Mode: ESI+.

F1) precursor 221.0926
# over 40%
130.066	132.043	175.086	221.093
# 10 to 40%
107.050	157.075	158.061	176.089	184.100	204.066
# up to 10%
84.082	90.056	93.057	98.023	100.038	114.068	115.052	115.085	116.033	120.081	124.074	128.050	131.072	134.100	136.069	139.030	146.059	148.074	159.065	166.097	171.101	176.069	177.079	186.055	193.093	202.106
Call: Precursor loses NH3 to 204.066, CH2O2 to 175.086, CH2O2 + H2O to 157.075. Tentatively Oxindolylalanine, NC(CC1C(=O)Nc2ccccc21)C(=O)O (C11H12N2O3, [M+H]+). Elutes at 33 s.
Structure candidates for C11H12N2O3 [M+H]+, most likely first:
0.50 Oxindolylalanine, NC(CC1C(=O)Nc2ccccc21)C(=O)O
0.04 2-(3-amino-2-oxo-3,4-dihydro-1H-quinolin-4-yl)acetic acid, NC1C(=O)Nc2ccccc2C1CC(=O)O
0.46 not listed

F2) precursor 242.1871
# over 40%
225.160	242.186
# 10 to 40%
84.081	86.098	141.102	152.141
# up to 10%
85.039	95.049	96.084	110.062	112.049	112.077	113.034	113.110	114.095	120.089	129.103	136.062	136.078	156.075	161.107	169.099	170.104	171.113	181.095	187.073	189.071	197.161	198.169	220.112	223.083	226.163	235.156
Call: Precursor loses NH3 to 225.160. Likely formula C12H23N3O2 ([M+H]+, ion C12H24N3O2+). Elutes at 34 s.
Structure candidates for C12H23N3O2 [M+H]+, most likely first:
0.40 3-(4-aminobutyl)-6-(2-methylpropyl)piperazine-2,5-dione, CC(C)CC1NC(=O)C(CCCCN)NC1=O
0.10 3-(4-aminobutyl)-6-[(2S)-butan-2-yl]piperazine-2,5-dione, CCC(C)C1NC(=O)C(CCCCN)NC1=O (in silico)
0.50 not listed

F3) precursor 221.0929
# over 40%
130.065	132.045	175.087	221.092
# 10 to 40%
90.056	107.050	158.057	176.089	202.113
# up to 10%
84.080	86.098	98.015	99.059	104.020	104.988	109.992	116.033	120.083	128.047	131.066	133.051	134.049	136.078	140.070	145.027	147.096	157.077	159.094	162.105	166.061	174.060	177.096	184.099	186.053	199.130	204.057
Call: Precursor loses CH2O2 to 175.087. Likely formula C11H12N2O3 ([M+H]+, ion C11H13N2O3+). A better scan would help confirm this. Elutes at 34 s.
Structure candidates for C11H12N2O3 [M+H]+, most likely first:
0.37 Oxindolylalanine, NC(CC1C(=O)Nc2ccccc21)C(=O)O
0.07 O=C(O)C1CC2=C3C=CC=CC3NOC2N1
0.07 2-amino-3-(5-hydroxy-3H-indol-3-yl)propanoic acid, NC(CC1C=Nc2ccc(O)cc21)C(=O)O
0.49 not listed

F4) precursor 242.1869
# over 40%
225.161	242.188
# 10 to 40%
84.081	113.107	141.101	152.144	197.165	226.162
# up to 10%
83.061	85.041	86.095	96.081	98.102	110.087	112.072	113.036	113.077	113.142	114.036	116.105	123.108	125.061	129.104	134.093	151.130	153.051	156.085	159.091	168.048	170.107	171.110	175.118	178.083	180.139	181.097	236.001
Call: Precursor loses NH3 to 225.161, CH3NO to 197.165. Low-mass fragments fit 113.107 C6H13N2+, 86.095 C5H12N+, 84.081 C5H10N+. Often a marker: 84.081 (lysine or pipecolate immonium); isomers are possible. Formula candidates: C12H24N3O2+ (score 0.97, explains 53%). If right, neutral C12H23N3O2, [M+H]+. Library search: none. Elutes at 35 s.

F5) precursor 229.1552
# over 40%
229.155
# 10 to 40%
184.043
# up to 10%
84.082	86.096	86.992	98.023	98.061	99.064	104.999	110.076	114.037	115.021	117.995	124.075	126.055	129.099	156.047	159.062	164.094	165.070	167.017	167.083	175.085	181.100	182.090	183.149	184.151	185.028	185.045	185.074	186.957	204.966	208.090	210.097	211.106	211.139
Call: Precursor loses CH2O2 to 183.149. Ion formula C11H21N2O3+; adduct and structure open. A better scan would help confirm this. Elutes at 35 s.

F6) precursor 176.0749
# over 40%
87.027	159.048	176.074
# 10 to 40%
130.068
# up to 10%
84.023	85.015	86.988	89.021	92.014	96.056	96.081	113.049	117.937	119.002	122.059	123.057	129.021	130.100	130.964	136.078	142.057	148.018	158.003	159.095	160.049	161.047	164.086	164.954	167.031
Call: Precursor loses NH3 to 159.048, CH2O2 to 130.068. Ion formula C7H14NO2S+; adduct and structure open. A better scan would help confirm this. Elutes at 38 s.

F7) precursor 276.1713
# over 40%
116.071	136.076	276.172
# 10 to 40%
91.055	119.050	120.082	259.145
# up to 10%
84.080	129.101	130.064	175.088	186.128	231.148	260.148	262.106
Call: Precursor loses NH3 to 259.145. Likely formula C15H21N3O2 ([M+H]+, ion C15H22N3O2+). Likely class: Carboxylic acids and derivatives. Elutes at 38 s.
Structure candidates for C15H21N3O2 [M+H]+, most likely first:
0.22 3-(4-aminobutyl)-6-benzylpiperazine-2,5-dione, NCCCCC1NC(=O)C(Cc2ccccc2)NC1=O
0.06 CC(C)C1(C)N=C(C(N)Cc2ccc(O)cc2)NC1=O
0.72 not listed

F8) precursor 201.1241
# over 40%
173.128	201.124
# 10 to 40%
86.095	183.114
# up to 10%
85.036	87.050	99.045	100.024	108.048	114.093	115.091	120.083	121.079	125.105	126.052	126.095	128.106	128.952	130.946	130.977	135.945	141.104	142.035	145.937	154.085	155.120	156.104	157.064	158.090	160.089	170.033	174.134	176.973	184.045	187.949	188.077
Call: Precursor loses CO to 173.128. Fragment formulas: 173.128 C8H17N2O2+, 154.085 C8H12NO2+, 128.106 C7H14NO+. Likely formula C9H16N2O3 ([M+H]+, ion C9H17N2O3+). Elutes at 38 s.

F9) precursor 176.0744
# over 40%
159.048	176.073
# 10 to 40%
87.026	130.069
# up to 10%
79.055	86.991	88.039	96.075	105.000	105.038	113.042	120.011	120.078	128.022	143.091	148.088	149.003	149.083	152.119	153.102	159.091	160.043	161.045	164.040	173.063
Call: Precursor loses NH3 to 159.048, CH2O2 to 130.069. Ion formula C7H14NO2S+; adduct and structure open. A better scan would help confirm this. Elutes at 39 s.

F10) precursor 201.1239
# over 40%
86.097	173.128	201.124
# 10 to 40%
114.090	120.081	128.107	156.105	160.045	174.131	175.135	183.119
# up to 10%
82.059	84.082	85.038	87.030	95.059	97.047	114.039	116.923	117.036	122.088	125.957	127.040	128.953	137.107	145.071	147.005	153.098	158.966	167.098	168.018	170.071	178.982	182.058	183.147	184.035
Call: Precursor loses CO to 173.128. Fragment formulas: 173.128 C8H17N2O2+, 128.107 C7H14NO+, 120.081 C8H10N+, 86.097 C5H12N+. Best ion formula, uncertain: C9H17N2O3+. Likely class: Carboxylic acids and derivatives. Elutes at 39 s.
Structure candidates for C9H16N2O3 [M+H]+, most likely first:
0.38 CC(C)CC1N=C(O)C(CO)N=C1O
0.62 not listed

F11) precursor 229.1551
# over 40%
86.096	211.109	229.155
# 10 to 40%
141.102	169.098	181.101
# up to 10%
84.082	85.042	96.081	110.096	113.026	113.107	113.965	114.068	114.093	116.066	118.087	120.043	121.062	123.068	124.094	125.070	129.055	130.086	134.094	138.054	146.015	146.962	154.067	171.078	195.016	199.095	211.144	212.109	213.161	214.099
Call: Likely formula C11H20N2O3 ([M+H]+, ion C11H21N2O3+). Elutes at 39 s.

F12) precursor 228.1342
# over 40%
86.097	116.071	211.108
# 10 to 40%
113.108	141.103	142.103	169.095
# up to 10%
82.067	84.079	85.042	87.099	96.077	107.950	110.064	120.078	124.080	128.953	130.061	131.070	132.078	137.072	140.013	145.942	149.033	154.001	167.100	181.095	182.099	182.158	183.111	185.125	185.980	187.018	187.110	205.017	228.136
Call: Precursor loses NH3 to 211.108. Ion formula C10H18N3O3+; adduct and structure open. A better scan would help confirm this. Elutes at 41 s.
Structure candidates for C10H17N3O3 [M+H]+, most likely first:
0.16 CC(C)CC1NC(=O)C(CC(N)=O)NC1=O
0.13 Cordycedipeptide A, CCC(C)C1NC(=O)C(CC(N)=O)NC1=O
0.71 not listed

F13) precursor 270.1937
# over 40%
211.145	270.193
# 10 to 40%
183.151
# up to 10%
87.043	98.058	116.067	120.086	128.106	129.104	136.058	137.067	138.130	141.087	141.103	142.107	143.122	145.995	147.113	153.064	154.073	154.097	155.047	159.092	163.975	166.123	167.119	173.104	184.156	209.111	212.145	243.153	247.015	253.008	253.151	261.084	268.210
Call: Ion formula C12H24N5O2+; adduct and structure open. A better scan would help confirm this. Elutes at 42 s.

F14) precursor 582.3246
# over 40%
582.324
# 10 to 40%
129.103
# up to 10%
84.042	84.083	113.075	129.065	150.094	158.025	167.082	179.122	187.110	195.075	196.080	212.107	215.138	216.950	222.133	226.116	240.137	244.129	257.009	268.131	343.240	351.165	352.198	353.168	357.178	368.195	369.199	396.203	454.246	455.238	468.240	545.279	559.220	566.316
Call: Likely formula C26H43N7O8 ([M+H]+, ion C26H44N7O8+). A better scan would help confirm this. Elutes at 42 s.
Structure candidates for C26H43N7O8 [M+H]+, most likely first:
0.17 CC(C)C(NC(=O)C1CCCN1C(=O)C(CCCCN)NC(=O)C(CCC(N)=O)NC(=O)C1CCC(=O)N1)C(=O)O (in silico)
0.83 not listed

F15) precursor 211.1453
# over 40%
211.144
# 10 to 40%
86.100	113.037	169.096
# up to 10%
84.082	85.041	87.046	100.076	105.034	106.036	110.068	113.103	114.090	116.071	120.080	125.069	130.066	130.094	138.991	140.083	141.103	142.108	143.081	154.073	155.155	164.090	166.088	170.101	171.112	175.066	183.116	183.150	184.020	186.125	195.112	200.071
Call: Precursor loses CO to 183.150, C2H7N to 166.088. Ion formula C11H19N2O2+; adduct and structure open. A better scan would help confirm this. Elutes at 43 s.

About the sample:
Source given for the study: Homo sapiens
Acquired on: maXis
Preparation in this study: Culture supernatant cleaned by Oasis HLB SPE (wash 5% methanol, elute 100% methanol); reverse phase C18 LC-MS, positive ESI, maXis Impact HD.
Setting: anaerobic
Strain: Prevotella bivia DNF00650
Medium: reinforced clostridial medium
Method: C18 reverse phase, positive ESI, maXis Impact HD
Extract: SPE, 100% methanol elution
Material: culture supernatant
Title: HMP cultures full set
